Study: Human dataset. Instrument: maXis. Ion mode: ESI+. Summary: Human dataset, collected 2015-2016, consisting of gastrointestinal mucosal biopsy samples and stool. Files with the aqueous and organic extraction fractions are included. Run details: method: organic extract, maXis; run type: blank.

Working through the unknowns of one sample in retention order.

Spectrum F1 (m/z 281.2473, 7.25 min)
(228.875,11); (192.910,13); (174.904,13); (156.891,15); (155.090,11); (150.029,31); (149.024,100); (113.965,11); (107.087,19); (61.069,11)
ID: Ion formula probably C18H33O2+. Much of the strong signal is not assigned to this ion.

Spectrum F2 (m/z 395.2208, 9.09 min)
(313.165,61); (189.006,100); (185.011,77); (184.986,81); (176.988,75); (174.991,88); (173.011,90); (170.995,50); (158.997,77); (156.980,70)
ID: Reads as metal adduct ion. This scan alone may not settle the call. Confidence 0.69.

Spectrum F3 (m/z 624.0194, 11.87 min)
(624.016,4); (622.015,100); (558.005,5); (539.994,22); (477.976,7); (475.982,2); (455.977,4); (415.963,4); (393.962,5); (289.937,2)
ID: Reads as inorganic or metal-containing ion. Confidence 0.80.

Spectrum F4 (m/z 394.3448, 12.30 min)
(394.345,100) C28H44N+ (precursor); (388.456,2); (324.260,3); (323.255,3); (322.255,6); (252.175,3) C18H22N+; (178.132,2); (173.011,2); (134.097,27) C9H12N+; (122.974,2)
ID: [M+H]+ of C28H43N; best candidate, uncertain: DODPA, CC(C)(C)CC(C)(C)c1ccc(Nc2ccc(C(C)(C)CC(C)(C)C)cc2)cc1. Class: Benzene and substituted derivatives. Confidence 0.52.
Ranked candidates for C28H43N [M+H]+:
- DODPA, CC(C)(C)CC(C)(C)c1ccc(Nc2ccc(C(C)(C)CC(C)(C)C)cc2)cc1, p=52%
- CCC(C)CC(C)(C)c1ccc(Nc2ccc(C(C)(C)CC(C)(C)C)cc2)cc1, p=6%
- none of these, p=42%

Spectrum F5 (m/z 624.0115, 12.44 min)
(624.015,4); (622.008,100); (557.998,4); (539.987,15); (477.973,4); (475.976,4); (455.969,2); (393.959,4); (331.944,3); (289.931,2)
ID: Reads as inorganic or metal-containing ion. Confidence 0.80.

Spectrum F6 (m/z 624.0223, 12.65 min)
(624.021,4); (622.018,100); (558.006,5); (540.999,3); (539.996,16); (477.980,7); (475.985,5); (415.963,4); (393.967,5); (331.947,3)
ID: Reads as inorganic or metal-containing ion. This scan alone may not settle the call. Confidence 0.72.

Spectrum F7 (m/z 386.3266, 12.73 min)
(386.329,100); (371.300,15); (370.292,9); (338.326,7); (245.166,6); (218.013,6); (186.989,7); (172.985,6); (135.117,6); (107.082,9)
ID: Unassigned.

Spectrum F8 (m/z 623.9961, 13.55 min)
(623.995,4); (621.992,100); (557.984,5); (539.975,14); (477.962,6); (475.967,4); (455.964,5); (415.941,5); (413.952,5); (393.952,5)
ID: Reads as inorganic or metal-containing ion. Confidence 0.80.

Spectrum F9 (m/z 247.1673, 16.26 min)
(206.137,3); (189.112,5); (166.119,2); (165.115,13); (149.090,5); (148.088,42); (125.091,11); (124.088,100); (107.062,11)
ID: Ion formula probably C16H23O2+. This scan alone may not settle the call. Confidence 0.80.

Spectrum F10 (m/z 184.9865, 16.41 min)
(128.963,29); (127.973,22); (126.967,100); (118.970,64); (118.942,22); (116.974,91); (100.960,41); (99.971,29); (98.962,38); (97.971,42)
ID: Reads as inorganic or metal-containing ion. This scan alone may not settle the call. Confidence 0.75.

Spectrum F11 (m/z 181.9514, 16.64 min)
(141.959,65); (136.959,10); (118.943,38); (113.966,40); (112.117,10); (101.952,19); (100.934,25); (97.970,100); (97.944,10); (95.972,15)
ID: Reads as inorganic or metal-containing ion. This scan alone may not settle the call. Confidence 0.78.
